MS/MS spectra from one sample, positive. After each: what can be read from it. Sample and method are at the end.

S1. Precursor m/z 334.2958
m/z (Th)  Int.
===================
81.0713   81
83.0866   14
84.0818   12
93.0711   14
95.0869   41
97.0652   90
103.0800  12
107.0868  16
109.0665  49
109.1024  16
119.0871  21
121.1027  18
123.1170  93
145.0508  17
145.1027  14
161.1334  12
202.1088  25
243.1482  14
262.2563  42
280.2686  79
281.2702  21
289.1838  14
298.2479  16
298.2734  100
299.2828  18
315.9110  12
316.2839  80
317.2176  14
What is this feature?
By mass alone: 123.1170 C9H15+, 97.0652 C6H9O+, 84.0818 C5H10N+. Formula: undetermined. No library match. Retention 218 s.

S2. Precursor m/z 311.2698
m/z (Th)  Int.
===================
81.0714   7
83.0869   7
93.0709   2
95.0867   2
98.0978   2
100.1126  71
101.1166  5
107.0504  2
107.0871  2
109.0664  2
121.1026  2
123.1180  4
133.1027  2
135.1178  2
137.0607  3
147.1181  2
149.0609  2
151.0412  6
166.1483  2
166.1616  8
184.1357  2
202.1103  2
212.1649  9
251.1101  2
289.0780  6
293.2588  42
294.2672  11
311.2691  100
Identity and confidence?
Ion C18H35N2O2+, likely [M+H]+ of C18H34N2O2; structure open. This scan alone may not settle the call. Retention 215 s.
Ranked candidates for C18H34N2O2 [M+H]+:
- 1,8-diazacycloicosane-9,20-dione, O=C1CCCCCCCCCCC(=O)NCCCCCCN1 (0.47)
- none of these (0.53)
Peak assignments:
- 311.2691 precursor
- 293.2588 C18H33N2O+
- 212.1649 C12H22NO2+
- 123.1180 C9H15+
- 100.1126 C6H14N+

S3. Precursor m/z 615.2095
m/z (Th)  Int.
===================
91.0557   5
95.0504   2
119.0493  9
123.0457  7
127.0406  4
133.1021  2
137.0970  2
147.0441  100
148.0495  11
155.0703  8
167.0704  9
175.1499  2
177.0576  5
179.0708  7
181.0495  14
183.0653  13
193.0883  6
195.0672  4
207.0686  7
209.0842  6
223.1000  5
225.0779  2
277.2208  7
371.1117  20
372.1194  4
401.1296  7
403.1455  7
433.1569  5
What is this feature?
Best ion formula, uncertain: C31H35O13+. Retention 205 s.
Peak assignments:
- 401.1296 C14H25O13+
- 183.0653 C9H11O4+
- 181.0495 C9H9O4+
- 179.0708 C10H11O3+
- 167.0704 C9H11O3+
- 155.0703 C8H11O3+
- 147.0441 C9H7O2+
- 119.0493 C8H7O+

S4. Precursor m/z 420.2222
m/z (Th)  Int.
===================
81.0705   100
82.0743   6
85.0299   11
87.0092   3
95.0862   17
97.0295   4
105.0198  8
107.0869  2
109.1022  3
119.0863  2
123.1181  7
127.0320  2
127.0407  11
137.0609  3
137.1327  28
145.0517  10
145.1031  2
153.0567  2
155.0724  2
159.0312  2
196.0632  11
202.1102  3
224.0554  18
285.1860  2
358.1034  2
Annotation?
Ion C19H34NO9+, likely [M+NH4]+ of C19H30O9; structure open. Another ion of the same compound would help confirm this. Retention 217 s.
Peak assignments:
- 224.0554 C10H10NO5+
- 137.1327 C10H17+
- 123.1181 C9H15+
- 95.0862 C7H11+
- 81.0705 C6H9+

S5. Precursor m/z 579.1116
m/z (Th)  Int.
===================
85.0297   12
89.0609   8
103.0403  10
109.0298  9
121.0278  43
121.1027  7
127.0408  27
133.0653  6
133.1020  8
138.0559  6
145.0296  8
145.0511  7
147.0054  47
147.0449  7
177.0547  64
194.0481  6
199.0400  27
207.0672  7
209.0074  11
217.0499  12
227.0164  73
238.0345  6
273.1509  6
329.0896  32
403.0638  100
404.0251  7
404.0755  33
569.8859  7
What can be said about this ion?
Best ion formula, uncertain: C27H24NaO13+. Retention 206 s.
Peak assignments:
- 404.0755 C19H16O10+•
- 403.0638 C17H16NaO10+
- 227.0164 C7H8NaO7+
- 217.0499 C12H9O4+
- 199.0400 C12H7O3+
- 177.0547 C10H9O3+
- 147.0449 C9H7O2+
- 147.0054 C6H4NaO3+
- 145.0296 C9H5O2+
- 133.1020 C10H13+
- 133.0653 C9H9O+
- 121.0278 C7H5O2+
- 89.0609 C4H9O2+

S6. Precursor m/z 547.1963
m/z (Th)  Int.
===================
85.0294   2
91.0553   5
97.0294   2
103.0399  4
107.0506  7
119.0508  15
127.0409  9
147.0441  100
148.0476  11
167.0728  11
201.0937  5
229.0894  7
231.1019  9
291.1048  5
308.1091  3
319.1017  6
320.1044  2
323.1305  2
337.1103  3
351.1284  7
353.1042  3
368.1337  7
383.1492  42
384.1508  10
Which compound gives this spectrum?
Best ion formula, uncertain: C31H31O9+. This scan alone may not settle the call. Retention 212 s.
Peak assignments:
- 383.1492 C22H23O6+
- 319.1017 C13H19O9+
- 231.1019 C14H15O3+
- 147.0441 C9H7O2+
- 91.0553 C7H7+

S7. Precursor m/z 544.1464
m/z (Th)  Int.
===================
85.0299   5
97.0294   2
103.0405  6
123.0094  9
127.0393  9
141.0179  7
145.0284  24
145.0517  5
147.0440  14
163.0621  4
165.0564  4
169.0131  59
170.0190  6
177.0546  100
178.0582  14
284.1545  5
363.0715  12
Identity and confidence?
Ion C26H26NO12+, likely [M+NH4]+ of C26H22O12; structure open. Retention 203 s.
Peak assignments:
- 363.0715 C17H15O9+
- 177.0546 C10H9O3+
- 169.0131 C7H5O5+
- 147.0440 C9H7O2+
- 145.0284 C9H5O2+
- 141.0179 C6H5O4+
- 127.0393 C6H7O3+

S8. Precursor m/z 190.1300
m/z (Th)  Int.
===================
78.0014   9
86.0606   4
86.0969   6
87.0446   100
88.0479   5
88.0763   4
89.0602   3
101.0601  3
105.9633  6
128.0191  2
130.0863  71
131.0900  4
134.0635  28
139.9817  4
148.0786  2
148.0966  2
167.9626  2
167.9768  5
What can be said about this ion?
By mass alone: 86.0969 C5H12N+. Formula: undetermined. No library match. Retention 209 s.

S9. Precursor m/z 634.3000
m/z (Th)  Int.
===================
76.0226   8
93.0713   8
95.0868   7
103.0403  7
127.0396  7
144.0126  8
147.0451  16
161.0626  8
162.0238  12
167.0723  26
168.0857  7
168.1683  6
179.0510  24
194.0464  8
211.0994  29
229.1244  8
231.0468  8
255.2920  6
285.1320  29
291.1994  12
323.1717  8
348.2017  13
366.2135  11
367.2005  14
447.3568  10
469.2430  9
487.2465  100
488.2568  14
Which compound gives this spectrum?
Ion C28H48N3O11S+, likely [M+H]+ of C28H47N3O11S; structure open. This scan alone may not settle the call. Retention 209 s.
Ranked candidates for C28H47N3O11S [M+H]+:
- CCCCCC(O)C=CC1C(SCC(NC(=O)CCC(N)C(=O)O)C(=O)NCC(=O)O)CC(O)C1CC(O)CCC(=O)O (in silico) (0.11)
- none of these (0.89)
Peak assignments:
- 367.2005 C19H29NO6+•
- 366.2135 C16H32NO8+
- 323.1717 C14H27O8+
- 291.1994 C15H31O3S+
- 285.1320 C18H21OS+
- 231.0468 C4H11N2O9+
- 179.0510 C8H9N3S+•
- 161.0626 C7H13O2S+
- 147.0451 C9H7O2+
- 144.0126 C5H6NO2S+
- 127.0396 C6H7O3+
- 76.0226 C2H6NS+

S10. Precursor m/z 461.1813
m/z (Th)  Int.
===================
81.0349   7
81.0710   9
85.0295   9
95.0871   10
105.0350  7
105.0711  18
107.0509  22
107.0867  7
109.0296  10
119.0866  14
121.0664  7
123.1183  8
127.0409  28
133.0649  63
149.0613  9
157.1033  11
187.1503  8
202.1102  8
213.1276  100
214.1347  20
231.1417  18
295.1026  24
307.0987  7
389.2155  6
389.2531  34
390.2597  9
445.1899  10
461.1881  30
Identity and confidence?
By mass alone: 119.0866 C9H11+. Formula: undetermined. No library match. Retention 216 s.

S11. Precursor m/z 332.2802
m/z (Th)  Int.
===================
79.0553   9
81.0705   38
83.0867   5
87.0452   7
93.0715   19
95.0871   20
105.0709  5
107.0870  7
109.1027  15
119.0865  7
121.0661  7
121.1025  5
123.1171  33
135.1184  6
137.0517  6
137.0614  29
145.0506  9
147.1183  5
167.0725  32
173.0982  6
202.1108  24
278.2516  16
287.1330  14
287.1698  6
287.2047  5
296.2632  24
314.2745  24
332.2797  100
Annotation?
Best ion formula, uncertain: C18H38NO4+. This scan alone may not settle the call. Retention 208 s.

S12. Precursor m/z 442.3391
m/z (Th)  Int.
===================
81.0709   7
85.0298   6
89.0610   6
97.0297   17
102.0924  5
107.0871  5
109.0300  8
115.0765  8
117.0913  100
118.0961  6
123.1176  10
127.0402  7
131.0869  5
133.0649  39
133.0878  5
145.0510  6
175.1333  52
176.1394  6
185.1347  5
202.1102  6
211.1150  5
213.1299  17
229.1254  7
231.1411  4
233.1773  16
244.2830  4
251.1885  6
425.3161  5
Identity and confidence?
Tentatively PPG (7), CC(O)COC(C)COC(C)COC(C)COC(C)COC(C)COC(C)CO or a related isomer (C21H44O8, [M+NH4]+). This scan alone may not settle the call. Retention 215 s.
Ranked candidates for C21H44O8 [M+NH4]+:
- PPG (7), CC(O)COC(C)COC(C)COC(C)COC(C)COC(C)COC(C)CO (0.32)
- OCCCOCCCOCCCOCCCOCCCOCCCOCCCO (0.07)
- CC(O)COCC(C)OCC(C)OCC(C)OCC(C)OCC(C)OCC(C)O (0.05)
- none of these (0.56)
Peak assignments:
- 233.1773 C15H23NO+•
- 175.1333 C9H19O3+
- 133.0649 C9H9O+
- 131.0869 C10H11+
- 127.0402 C6H7O3+
- 123.1176 C9H15+
- 117.0913 C6H13O2+
- 115.0765 C6H11O2+
- 81.0709 C6H9+

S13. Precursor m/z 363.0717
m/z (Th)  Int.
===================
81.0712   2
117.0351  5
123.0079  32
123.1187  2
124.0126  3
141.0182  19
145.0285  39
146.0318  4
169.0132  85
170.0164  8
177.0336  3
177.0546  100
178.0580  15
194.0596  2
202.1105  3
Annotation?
Ion C17H15O9+, likely [M+H]+ of C17H14O9; structure open. Retention 203 s.
Peak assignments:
- 177.0546 C10H9O3+
- 169.0132 C7H5O5+
- 145.0285 C9H5O2+
- 141.0182 C6H5O4+

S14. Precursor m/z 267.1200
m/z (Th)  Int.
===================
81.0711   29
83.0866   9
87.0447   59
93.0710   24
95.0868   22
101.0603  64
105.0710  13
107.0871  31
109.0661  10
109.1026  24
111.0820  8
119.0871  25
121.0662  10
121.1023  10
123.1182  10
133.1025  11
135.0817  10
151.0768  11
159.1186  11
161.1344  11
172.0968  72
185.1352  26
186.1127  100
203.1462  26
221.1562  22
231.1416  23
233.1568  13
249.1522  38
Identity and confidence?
By mass alone: 121.1023 C9H13+, 101.0603 C5H9O2+, 87.0447 C4H7O2+. Formula: undetermined. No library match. Retention 217 s.

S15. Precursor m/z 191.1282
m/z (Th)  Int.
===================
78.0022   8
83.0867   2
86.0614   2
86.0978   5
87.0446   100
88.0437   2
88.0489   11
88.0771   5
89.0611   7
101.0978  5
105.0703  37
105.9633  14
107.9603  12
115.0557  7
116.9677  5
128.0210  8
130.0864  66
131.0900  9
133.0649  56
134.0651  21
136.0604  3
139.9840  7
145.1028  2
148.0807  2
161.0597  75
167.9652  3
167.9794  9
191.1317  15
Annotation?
Ion C9H19O4+, likely [M+H]+ of C9H18O4; structure open. Some main peaks are unassigned, so the spectrum may be mixed. Retention 207 s.

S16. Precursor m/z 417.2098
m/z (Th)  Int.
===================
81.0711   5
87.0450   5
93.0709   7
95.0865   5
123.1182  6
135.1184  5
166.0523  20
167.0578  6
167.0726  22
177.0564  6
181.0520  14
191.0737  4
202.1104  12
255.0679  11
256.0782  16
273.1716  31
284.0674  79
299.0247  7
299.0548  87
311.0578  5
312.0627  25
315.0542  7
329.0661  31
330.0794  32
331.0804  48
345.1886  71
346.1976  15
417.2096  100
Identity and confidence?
Best ion formula, uncertain: C18H34NaO9+. Another ion of the same compound would help confirm this. Some main peaks are unassigned, so the spectrum may be mixed. Retention 204 s.

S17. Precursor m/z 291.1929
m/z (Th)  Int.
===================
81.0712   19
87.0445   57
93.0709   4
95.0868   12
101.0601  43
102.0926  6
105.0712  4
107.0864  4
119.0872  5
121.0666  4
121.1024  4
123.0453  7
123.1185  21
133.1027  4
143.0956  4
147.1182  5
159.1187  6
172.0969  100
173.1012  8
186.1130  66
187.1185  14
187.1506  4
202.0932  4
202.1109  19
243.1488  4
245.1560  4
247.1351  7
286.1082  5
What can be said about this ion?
By mass alone: 101.0601 C5H9O2+, 87.0445 C4H7O2+. Formula: undetermined. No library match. Retention 214 s.

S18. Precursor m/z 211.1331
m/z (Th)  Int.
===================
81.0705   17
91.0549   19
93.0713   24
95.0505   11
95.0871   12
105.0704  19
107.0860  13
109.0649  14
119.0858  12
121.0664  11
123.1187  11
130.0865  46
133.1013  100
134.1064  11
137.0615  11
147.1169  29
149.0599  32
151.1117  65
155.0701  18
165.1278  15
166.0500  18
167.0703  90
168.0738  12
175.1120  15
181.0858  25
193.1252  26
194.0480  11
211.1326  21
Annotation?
[M+H]+ of C12H18O3, probably Jasmonic acid, CCC=CCC1C(=O)CCC1CC(=O)O. Retention 213 s.
Ranked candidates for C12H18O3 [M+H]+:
- Jasmonic acid, CCC=CCC1C(=O)CCC1CC(=O)O (0.79)
- none of these (0.21)
Peak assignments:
- 211.1326 precursor
- 181.0858 C10H13O3+
- 175.1120 C12H15O+
- 167.0703 C9H11O3+
- 165.1278 C11H17O+
- 155.0701 C8H11O3+ from *CC1C(=O)CCC1CC(=O)O
- 151.1117 C10H15O+ from *C1CCC(=O)C1CC=CCC
- 149.0599 C9H9O2+
- 147.1169 C11H15+
- 133.1013 C10H13+
- 119.0858 C9H11+
- 109.0649 C7H9O+
- 107.0860 C8H11+
- 105.0704 C8H9+
- 91.0549 C7H7+
- 81.0705 C6H9+

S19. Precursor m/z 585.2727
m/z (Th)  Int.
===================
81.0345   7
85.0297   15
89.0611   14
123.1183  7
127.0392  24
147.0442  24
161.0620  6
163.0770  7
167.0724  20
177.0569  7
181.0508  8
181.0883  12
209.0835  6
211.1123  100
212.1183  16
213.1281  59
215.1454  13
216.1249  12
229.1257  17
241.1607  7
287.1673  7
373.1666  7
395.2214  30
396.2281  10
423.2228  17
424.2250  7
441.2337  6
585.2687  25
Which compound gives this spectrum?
Precursor loses C6H10O5 to 423.2228. By mass alone: 127.0392 C6H7O3+, 81.0345 C5H5O+. Formula: undetermined. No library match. Retention 211 s.

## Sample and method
Sample origin: Zea mays
Mass spectrometer: Q-Exactive
Health: infected
Method: Q-Exactive LC-MS/MS
Title: 3D-Maize I
MassIVE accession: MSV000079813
